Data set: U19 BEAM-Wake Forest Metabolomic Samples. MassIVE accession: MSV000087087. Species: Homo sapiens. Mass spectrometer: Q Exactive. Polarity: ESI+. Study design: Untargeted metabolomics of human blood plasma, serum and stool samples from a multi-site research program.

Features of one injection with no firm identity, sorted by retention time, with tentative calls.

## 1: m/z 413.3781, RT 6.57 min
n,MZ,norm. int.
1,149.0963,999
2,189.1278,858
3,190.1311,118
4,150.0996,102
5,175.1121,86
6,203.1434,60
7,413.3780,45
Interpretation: [M+H-H2O]+ of C29H50O2; a weak lead is alpha-Tocopherol, Cc1c(C)c2c(c(C)c1O)CCC(C)(CCCC(C)CCCC(C)CCCC(C)C)O2 or something close to it. Likely class: Prenol lipids.
Structure candidates, most likely first: alpha-Tocopherol, Cc1c(C)c2c(c(C)c1O)CCC(C)(CCCC(C)CCCC(C)CCCC(C)C)O2 as [M+H-H2O]+: 0.61; 2,5,7,8-tetramethyl-2-(4,8,12-trimethyltridecyl)chromene, Cc1cc(C)c2c(c1C)OC(C)(CCCC(C)CCCC(C)CCCC(C)C)C=C2 as [M+H]+ (in silico): 0.04; 2-hexadecyl-2,5,7,8-tetramethyl-3,4-dihydrochromen-6-ol, CCCCCCCCCCCCCCCCC1(C)CCc2c(C)c(O)c(C)c(C)c2O1 as [M+H-H2O]+: 0.03; Cc1cc(C)c2c(c1C)OC(C)(CCCC(C)CCCC(C)CCCC(C)C)C(O)C2 as [M+H-H2O]+: 0.03; Cc1c(C)c2c(c(C)c1O)CC(C)(CCCC(C)CCCC(C)CCCC(C)C)OC2 as [M+H-H2O]+: 0.03; not listed: 0.26
Peak formulas, by exact mass: m/z 149.0963 C10H13O+; m/z 175.1121 C12H15O+; m/z 189.1278 C13H17O+; m/z 203.1434 C14H19O+; m/z 413.3780 C29H49O+ (precursor)

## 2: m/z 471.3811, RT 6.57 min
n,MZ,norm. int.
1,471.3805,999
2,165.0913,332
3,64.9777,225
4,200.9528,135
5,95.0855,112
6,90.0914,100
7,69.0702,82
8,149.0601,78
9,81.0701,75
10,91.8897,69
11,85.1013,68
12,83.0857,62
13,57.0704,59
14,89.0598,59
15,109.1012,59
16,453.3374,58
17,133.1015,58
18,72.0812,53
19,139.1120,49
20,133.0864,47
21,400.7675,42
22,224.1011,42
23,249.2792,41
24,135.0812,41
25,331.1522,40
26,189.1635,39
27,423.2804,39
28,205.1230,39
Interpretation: Fragments with one fitting formula: 165.0913 C10H13O2+, 139.1120 C9H15O+, 135.0812 C9H11O+, 133.1015 C10H13+, 133.0864 C6H13O3+, 109.1012 C8H13+, 95.0855 C7H11+, 90.0914 C4H12NO+, 89.0598 C4H9O2+, 85.1013 C6H13+, 83.0857 C6H11+, 81.0701 C6H9+, 72.0812 C4H10N+, 69.0702 C5H9+, 57.0704 C4H9+. Possible markers: 89.0598 (polyethylene glycol unit).

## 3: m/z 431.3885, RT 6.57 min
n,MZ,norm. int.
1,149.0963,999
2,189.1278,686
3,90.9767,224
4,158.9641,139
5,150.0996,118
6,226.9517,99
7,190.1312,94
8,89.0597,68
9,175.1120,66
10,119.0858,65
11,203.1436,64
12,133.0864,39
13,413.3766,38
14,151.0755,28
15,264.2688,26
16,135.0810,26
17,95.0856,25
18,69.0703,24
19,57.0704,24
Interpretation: Likely formula C29H50O2 ([M+H]+, ion C29H51O2+).
Structure candidates for C29H50O2 [M+H]+, most likely first: alpha-Tocopherol, Cc1c(C)c2c(c(C)c1O)CCC(C)(CCCC(C)CCCC(C)CCCC(C)C)O2: 0.11; Cc1c(C)c2c(c(C)c1O)CC(C)(CCCC(C)CCCC(C)CCCC(C)C)OC2: 0.05; COc1cc2c(c(C)c1C)OC(C)(CCCC(C)CCCC(C)CCCC(C)C)CC2: 0.04; not listed: 0.80
Peak formulas, by exact mass: m/z 119.0858 C9H11+; m/z 149.0963 C10H13O+; m/z 175.1120 C12H15O+; m/z 189.1278 C13H17O+; m/z 203.1436 C14H19O+

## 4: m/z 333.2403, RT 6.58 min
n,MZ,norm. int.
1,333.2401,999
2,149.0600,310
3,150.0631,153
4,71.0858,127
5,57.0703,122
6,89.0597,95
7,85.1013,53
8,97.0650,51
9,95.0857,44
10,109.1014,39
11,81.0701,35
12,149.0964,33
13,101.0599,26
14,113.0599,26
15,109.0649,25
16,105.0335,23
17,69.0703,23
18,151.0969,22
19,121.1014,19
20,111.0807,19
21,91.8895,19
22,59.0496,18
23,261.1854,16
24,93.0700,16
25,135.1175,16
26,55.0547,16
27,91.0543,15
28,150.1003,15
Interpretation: Tentative composition C19H34NaO3+. Another ion of the same compound would help confirm this.
Peak formulas, by exact mass: m/z 55.0547 C4H7+; m/z 57.0703 C4H9+; m/z 59.0496 C3H7O+; m/z 69.0703 C5H9+; m/z 71.0858 C5H11+; m/z 81.0701 C6H9+; m/z 85.1013 C6H13+; m/z 91.0543 C7H7+; m/z 93.0700 C7H9+; m/z 95.0857 C7H11+; m/z 97.0650 C6H9O+; m/z 101.0599 C5H9O2+; m/z 105.0335 C7H5O+; m/z 109.0649 C7H9O+; m/z 109.1014 C8H13+; m/z 111.0807 C7H11O+; m/z 113.0599 C6H9O2+; m/z 121.1014 C9H13+; m/z 135.1175 C10H15+; m/z 149.0964 C10H13O+; m/z 333.2401 C19H34NaO3+ (precursor)

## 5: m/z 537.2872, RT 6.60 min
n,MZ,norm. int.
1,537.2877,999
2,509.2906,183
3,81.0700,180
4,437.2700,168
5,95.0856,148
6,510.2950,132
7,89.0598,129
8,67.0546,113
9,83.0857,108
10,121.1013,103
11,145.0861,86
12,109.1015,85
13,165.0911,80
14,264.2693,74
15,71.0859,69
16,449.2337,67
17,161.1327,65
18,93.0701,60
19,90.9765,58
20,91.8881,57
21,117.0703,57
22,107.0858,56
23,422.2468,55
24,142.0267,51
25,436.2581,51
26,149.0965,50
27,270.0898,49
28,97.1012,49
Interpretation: Tentative composition C33H37N4O3+. This scan alone may not settle the call.
Structure candidates for C33H36N4O3 [M+H]+, most likely first: C=Cc1c(C)c2cc3nc(c(C)c4nc(cc5[nH]c(cc1[nH]2)c(C)c5CC)C(C)=C4)C(CCC(=O)OC=O)C3C: 0.14; C=Cc1c2[nH]c(c1C)C=C1NC(=C3c4[nH]c(c(C)c4C(=O)C3C(=O)O)C=c3[nH]c(c(C)c3CC)=C2)C(CC)C1C: 0.04; C=Cc1c2[nH]c(c1C)C=C1NC(=C3CC(=O)OC(=O)c4c3[nH]c(c4C)C=c3[nH]c(c(C)c3CC)=C2)C(CC)C1C: 0.03; not listed: 0.79
Peak formulas, by exact mass: m/z 67.0546 C5H7+; m/z 71.0859 C5H11+; m/z 81.0700 C6H9+; m/z 83.0857 C6H11+; m/z 93.0701 C7H9+; m/z 95.0856 C7H11+; m/z 97.1012 C7H13+; m/z 107.0858 C8H11+; m/z 109.1015 C8H13+; m/z 117.0703 C9H9+; m/z 121.1013 C9H13+; m/z 145.0861 C7H13O3+; m/z 149.0965 C10H13O+; m/z 161.1327 C12H17+; m/z 165.0911 C10H13O2+; m/z 270.0898 C17H10N4+•; m/z 422.2468 C28H30N4+•; m/z 437.2700 C29H33N4+; m/z 449.2337 C29H29N4O+; m/z 509.2906 C32H37N4O2+; m/z 537.2877 C33H37N4O3+ (precursor)

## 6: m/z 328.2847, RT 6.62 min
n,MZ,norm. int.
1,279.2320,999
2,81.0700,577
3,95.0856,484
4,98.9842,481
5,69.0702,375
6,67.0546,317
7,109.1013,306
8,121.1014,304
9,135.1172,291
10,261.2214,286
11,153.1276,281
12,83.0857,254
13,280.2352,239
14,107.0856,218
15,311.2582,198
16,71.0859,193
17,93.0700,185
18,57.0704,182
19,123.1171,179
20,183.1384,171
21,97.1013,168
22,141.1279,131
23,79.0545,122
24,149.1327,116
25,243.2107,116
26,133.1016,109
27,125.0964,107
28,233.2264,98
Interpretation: A weak lead: FA 18:2;O methyl ester, C19H34O3, [M+NH4]+.
Peak formulas, by exact mass: m/z 57.0704 C4H9+; m/z 67.0546 C5H7+; m/z 69.0702 C5H9+; m/z 71.0859 C5H11+; m/z 79.0545 C6H7+; m/z 81.0700 C6H9+; m/z 83.0857 C6H11+; m/z 93.0700 C7H9+; m/z 95.0856 C7H11+; m/z 97.1013 C7H13+; m/z 107.0856 C8H11+; m/z 109.1013 C8H13+; m/z 121.1014 C9H13+; m/z 123.1171 C9H15+; m/z 125.0964 C8H13O+; m/z 133.1016 C10H13+; m/z 135.1172 C10H15+; m/z 141.1279 C9H17O+; m/z 149.1327 C11H17+; m/z 153.1276 C10H17O+; m/z 183.1384 C11H19O2+; m/z 233.2264 C17H29+; m/z 243.2107 C18H27+; m/z 261.2214 C18H29O+; m/z 279.2320 C18H31O2+; m/z 311.2582 C19H35O3+

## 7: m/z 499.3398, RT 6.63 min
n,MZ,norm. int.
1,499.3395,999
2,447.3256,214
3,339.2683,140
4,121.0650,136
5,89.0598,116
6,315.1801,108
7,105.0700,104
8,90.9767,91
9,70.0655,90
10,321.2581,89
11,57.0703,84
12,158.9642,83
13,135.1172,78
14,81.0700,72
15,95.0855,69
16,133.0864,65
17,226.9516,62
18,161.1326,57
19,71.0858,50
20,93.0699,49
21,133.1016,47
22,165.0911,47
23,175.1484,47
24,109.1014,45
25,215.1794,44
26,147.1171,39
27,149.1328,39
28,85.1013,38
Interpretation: Fragments with one fitting formula: 161.1326 C12H17+, 149.1328 C11H17+, 147.1171 C11H15+, 135.1172 C10H15+, 133.1016 C10H13+, 133.0864 C6H13O3+, 121.0650 C8H9O+, 109.1014 C8H13+, 105.0700 C8H9+, 95.0855 C7H11+, 93.0699 C7H9+, 89.0598 C4H9O2+, 85.1013 C6H13+, 81.0700 C6H9+, 71.0858 C5H11+, 70.0655 C4H8N+, 57.0703 C4H9+. Possible markers: 133.0864 (polyethylene glycol unit), 89.0598 (polyethylene glycol unit), 70.0655 (proline immonium).

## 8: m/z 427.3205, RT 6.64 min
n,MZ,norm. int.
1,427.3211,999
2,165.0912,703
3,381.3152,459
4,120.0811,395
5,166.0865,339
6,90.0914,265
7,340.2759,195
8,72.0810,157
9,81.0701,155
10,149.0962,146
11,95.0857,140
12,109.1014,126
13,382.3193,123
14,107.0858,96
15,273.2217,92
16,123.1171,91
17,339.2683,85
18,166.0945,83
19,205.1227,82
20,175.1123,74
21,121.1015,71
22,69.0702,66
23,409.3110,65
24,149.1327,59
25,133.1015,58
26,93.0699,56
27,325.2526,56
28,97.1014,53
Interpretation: Losses from the precursor: CH2O2 to 381.3152. Fragments with one fitting formula: 166.0865 C9H12NO2+, 149.1327 C11H17+, 149.0962 C10H13O+, 133.1015 C10H13+, 123.1171 C9H15+, 121.1015 C9H13+, 120.0811 C8H10N+, 109.1014 C8H13+, 107.0858 C8H11+, 97.1014 C7H13+, 95.0857 C7H11+, 93.0699 C7H9+, 90.0914 C4H12NO+, 81.0701 C6H9+, 72.0810 C4H10N+, 69.0702 C5H9+. Possible markers: 120.0811 (phenylalanine immonium).

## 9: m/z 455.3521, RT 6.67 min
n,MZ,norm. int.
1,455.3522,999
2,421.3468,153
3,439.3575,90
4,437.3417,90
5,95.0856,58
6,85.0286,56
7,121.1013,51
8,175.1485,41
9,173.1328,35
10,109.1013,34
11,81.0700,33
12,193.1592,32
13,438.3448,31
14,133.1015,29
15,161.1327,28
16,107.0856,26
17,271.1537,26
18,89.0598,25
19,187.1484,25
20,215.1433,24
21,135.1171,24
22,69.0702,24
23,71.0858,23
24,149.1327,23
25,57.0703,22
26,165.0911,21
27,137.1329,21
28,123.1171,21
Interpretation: The ion is C30H47O3+.
Peak formulas, by exact mass: m/z 57.0703 C4H9+; m/z 69.0702 C5H9+; m/z 71.0858 C5H11+; m/z 81.0700 C6H9+; m/z 85.0286 C4H5O2+; m/z 95.0856 C7H11+; m/z 107.0856 C8H11+; m/z 109.1013 C8H13+; m/z 121.1013 C9H13+; m/z 123.1171 C9H15+; m/z 133.1015 C10H13+; m/z 135.1171 C10H15+; m/z 137.1329 C10H17+; m/z 149.1327 C11H17+; m/z 161.1327 C12H17+; m/z 165.0911 C10H13O2+; m/z 173.1328 C13H17+; m/z 175.1485 C13H19+; m/z 187.1484 C14H19+; m/z 193.1592 C13H21O+; m/z 215.1433 C15H19O+; m/z 437.3417 C30H45O2+; m/z 455.3522 C30H47O3+ (precursor)

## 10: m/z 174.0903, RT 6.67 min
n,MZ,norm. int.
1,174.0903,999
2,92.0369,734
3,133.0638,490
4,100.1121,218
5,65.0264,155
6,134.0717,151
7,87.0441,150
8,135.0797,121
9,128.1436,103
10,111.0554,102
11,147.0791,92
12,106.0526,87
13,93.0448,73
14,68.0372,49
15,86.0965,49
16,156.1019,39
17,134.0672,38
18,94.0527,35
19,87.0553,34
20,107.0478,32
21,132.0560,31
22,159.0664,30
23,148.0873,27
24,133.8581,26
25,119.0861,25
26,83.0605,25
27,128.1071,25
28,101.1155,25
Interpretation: Losses from the precursor: HCN to 147.0791. Fragments with one fitting formula: 134.0717 C7H8N3+, 100.1121 C6H14N+, 86.0965 C5H12N+.

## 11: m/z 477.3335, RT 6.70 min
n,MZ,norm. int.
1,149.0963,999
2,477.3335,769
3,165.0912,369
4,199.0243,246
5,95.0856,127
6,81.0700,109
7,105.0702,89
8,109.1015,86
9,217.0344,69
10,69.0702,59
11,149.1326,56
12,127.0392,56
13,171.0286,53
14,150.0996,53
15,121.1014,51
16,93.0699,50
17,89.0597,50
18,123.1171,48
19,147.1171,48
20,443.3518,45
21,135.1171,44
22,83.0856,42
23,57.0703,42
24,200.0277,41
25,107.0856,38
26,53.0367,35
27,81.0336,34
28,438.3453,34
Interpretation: Likely formula C30H46O3 ([M+Na]+, ion C30H46NaO3+). Another ion of the same compound would help confirm this.
Peak formulas, by exact mass: m/z 57.0703 C4H9+; m/z 69.0702 C5H9+; m/z 81.0700 C6H9+; m/z 83.0856 C6H11+; m/z 93.0699 C7H9+; m/z 95.0856 C7H11+; m/z 105.0702 C8H9+; m/z 109.1015 C8H13+; m/z 121.1014 C9H13+; m/z 123.1171 C9H15+; m/z 127.0392 C6H7O3+; m/z 135.1171 C10H15+; m/z 147.1171 C11H15+; m/z 149.0963 C10H13O+; m/z 149.1326 C11H17+; m/z 165.0912 C10H13O2+; m/z 477.3335 C30H46NaO3+ (precursor)

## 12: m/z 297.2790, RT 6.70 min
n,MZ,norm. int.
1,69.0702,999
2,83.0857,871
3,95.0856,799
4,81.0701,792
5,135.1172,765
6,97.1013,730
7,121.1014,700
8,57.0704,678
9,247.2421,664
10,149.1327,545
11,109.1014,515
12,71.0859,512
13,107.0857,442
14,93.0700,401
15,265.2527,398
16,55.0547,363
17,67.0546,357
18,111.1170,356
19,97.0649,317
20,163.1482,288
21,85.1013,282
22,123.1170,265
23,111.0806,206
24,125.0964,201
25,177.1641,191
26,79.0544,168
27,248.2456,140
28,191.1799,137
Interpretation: A weak lead: FA 18:1 methyl ester, C19H36O2, [M+H]+.
Peak formulas, by exact mass: m/z 55.0547 C4H7+; m/z 57.0704 C4H9+; m/z 67.0546 C5H7+; m/z 69.0702 C5H9+; m/z 71.0859 C5H11+; m/z 79.0544 C6H7+; m/z 81.0701 C6H9+; m/z 83.0857 C6H11+; m/z 85.1013 C6H13+; m/z 93.0700 C7H9+; m/z 95.0856 C7H11+; m/z 97.0649 C6H9O+; m/z 97.1013 C7H13+; m/z 107.0857 C8H11+; m/z 109.1014 C8H13+; m/z 111.0806 C7H11O+; m/z 111.1170 C8H15+; m/z 121.1014 C9H13+; m/z 123.1170 C9H15+; m/z 125.0964 C8H13O+; m/z 135.1172 C10H15+; m/z 149.1327 C11H17+; m/z 163.1482 C12H19+; m/z 247.2421 C18H31+; m/z 265.2527 C18H33O+

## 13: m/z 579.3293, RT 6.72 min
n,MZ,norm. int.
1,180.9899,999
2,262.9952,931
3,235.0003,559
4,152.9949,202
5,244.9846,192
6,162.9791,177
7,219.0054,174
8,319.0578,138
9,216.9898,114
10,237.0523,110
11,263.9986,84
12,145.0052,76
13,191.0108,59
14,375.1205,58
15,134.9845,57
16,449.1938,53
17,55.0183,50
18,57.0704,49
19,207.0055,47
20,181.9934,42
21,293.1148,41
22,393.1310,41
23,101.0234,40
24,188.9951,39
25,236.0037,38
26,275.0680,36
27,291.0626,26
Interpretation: Tentative composition C28H52O10P+.
Peak formulas, by exact mass: m/z 55.0183 C3H3O+; m/z 57.0704 C4H9+; m/z 101.0234 C4H5O3+; m/z 134.9845 C3H4O4P+; m/z 145.0052 C5H6O3P+; m/z 152.9949 C3H6O5P+; m/z 162.9791 C4H4O5P+; m/z 180.9899 C4H6O6P+; m/z 191.0108 C6H8O5P+; m/z 207.0055 C6H8O6P+; m/z 216.9898 C7H6O6P+; m/z 219.0054 C7H8O6P+; m/z 235.0003 C7H8O7P+; m/z 237.0523 C8H14O6P+; m/z 244.9846 C8H6O7P+; m/z 262.9952 C8H8O8P+; m/z 293.1148 C12H22O6P+; m/z 393.1310 C16H26O9P+; m/z 449.1938 C20H34O9P+

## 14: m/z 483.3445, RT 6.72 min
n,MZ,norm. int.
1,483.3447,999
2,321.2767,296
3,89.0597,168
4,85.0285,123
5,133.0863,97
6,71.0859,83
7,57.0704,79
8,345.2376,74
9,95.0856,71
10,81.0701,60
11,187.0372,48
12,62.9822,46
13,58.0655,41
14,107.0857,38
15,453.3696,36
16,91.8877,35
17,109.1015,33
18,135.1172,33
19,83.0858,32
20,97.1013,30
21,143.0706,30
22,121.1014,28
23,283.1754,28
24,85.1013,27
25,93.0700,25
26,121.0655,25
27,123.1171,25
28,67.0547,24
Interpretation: Fragments with one fitting formula: 143.0706 C7H11O3+, 135.1172 C10H15+, 133.0863 C6H13O3+, 123.1171 C9H15+, 121.1014 C9H13+, 109.1015 C8H13+, 107.0857 C8H11+, 97.1013 C7H13+, 95.0856 C7H11+, 93.0700 C7H9+, 89.0597 C4H9O2+, 85.1013 C6H13+, 85.0285 C4H5O2+, 83.0858 C6H11+, 81.0701 C6H9+, 71.0859 C5H11+, 67.0547 C5H7+, 58.0655 C3H8N+, 57.0704 C4H9+. Possible markers: 133.0863 (polyethylene glycol unit), 89.0597 (polyethylene glycol unit).

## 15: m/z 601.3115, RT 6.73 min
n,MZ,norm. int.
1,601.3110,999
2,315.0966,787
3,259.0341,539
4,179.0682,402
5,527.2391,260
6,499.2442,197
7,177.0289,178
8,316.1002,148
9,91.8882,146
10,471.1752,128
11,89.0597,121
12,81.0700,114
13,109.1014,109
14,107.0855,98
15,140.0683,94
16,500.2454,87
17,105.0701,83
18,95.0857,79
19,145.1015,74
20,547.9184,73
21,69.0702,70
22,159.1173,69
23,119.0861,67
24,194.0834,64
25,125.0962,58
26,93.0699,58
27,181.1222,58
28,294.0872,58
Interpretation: Tentative composition C28H51NaO10P+.
Peak formulas, by exact mass: m/z 69.0702 C5H9+; m/z 81.0700 C6H9+; m/z 89.0597 C4H9O2+; m/z 93.0699 C7H9+; m/z 95.0857 C7H11+; m/z 105.0701 C8H9+; m/z 107.0855 C8H11+; m/z 109.1014 C8H13+; m/z 119.0861 C9H11+; m/z 125.0962 C8H13O+; m/z 145.1015 C11H13+; m/z 159.1173 C12H15+; m/z 177.0289 C4H11NaO4P+; m/z 179.0682 C8H12NaO3+; m/z 181.1222 C11H17O2+; m/z 259.0341 C8H13NaO6P+; m/z 315.0966 C12H21NaO6P+; m/z 471.1752 C20H33NaO9P+; m/z 499.2442 C23H41NaO8P+; m/z 527.2391 C24H41NaO9P+; m/z 601.3110 C28H51NaO10P+ (precursor)

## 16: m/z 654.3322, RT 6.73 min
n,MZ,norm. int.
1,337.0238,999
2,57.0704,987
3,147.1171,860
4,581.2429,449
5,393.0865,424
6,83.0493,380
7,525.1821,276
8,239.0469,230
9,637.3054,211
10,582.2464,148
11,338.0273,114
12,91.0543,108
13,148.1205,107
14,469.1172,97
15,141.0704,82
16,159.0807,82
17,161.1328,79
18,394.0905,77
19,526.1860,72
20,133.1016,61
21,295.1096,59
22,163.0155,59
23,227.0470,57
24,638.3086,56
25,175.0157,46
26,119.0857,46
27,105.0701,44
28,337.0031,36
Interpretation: Tentative composition C33H54NO8P2+.
Structure candidates for C33H50O8P2 [M+NH4]+, most likely first: CC(C)(C)c1ccc(OP2(=O)OCC3(CO2)COP(=O)(Oc2ccc(C(C)(C)C)cc2C(C)(C)C)OC3)c(C(C)(C)C)c1: 0.51; not listed: 0.49
Peak formulas, by exact mass: m/z 57.0704 C4H9+; m/z 83.0493 C5H7O+; m/z 91.0543 C7H7+; m/z 105.0701 C8H9+; m/z 119.0857 C9H11+; m/z 133.1016 C10H13+; m/z 141.0704 C11H9+; m/z 147.1171 C11H15+; m/z 159.0807 C11H11O+; m/z 161.1328 C12H17+; m/z 163.0155 C5H8O4P+; m/z 175.0157 C6H8O4P+; m/z 227.0470 C10H12O4P+; m/z 239.0469 C11H12O4P+; m/z 295.1096 C15H20O4P+; m/z 337.0238 C11H15O8P2+; m/z 393.0865 C15H23O8P2+; m/z 469.1172 C21H27O8P2+; m/z 525.1821 C25H35O8P2+; m/z 581.2429 C29H43O8P2+; m/z 637.3054 C33H51O8P2+

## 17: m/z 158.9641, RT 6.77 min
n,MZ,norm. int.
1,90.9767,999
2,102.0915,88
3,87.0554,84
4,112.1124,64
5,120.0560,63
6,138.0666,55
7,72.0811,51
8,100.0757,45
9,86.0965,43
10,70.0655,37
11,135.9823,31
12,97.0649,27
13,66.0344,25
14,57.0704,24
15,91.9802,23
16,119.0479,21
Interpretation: Not annotated.

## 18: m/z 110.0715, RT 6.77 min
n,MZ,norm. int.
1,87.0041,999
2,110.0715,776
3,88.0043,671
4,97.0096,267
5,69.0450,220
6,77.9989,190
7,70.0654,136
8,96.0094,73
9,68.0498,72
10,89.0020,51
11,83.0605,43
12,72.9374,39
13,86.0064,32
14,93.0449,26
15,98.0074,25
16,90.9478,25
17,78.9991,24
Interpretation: The ion is C5H8N3+. This scan alone may not settle the call. Some main peaks are unassigned, so the spectrum may be mixed.

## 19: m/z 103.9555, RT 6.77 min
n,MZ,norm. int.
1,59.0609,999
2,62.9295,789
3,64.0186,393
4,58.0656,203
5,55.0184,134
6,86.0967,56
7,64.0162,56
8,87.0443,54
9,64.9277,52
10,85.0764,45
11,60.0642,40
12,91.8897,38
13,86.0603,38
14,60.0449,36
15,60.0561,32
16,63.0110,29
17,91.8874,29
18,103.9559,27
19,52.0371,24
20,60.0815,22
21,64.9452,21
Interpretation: No annotation.
